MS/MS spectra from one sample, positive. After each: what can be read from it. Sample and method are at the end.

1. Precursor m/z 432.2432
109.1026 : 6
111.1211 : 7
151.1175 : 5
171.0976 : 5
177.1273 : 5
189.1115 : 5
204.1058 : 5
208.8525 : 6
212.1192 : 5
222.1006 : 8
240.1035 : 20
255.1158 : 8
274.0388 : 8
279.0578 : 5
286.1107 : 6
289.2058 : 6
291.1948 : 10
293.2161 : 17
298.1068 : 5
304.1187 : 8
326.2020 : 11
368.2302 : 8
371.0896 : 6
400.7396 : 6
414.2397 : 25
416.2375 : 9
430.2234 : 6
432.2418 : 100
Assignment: Neutral losses: CH2O2 + H2O to 368.2302. Small ions: 109.1026 C8H13+. RT = 3.8 min

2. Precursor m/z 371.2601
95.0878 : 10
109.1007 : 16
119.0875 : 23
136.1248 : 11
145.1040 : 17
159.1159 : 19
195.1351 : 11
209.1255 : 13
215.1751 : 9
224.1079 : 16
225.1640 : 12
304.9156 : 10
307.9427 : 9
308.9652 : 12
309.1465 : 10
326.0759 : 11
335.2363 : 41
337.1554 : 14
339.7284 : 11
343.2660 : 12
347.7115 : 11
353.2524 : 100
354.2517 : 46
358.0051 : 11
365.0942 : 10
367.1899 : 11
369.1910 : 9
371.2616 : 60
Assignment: Ion formula C24H35O3+; adduct and structure open. RT = 3.9 min

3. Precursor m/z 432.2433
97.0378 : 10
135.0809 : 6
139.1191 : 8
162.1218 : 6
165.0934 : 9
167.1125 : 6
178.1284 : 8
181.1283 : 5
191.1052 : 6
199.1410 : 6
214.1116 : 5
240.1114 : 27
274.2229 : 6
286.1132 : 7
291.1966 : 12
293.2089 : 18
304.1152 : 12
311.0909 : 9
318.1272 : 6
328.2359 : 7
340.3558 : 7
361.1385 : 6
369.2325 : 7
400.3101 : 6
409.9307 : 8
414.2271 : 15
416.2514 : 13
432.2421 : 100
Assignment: Tentative composition C21H38NO6S+. The call may need more than this one scan. RT = 3.9 min

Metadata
Organism: Homo sapiens
MS platform: impact
Preparation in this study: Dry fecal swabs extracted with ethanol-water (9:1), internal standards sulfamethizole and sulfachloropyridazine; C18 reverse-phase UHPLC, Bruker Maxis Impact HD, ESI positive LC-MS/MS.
Sample: time: day 6; material: feces; extract: ethanol-water (9:1); method: C18 reverse phase, ESI positive, Maxis Impact HD; clinical group: healthy
Title: Malawi Legume Study
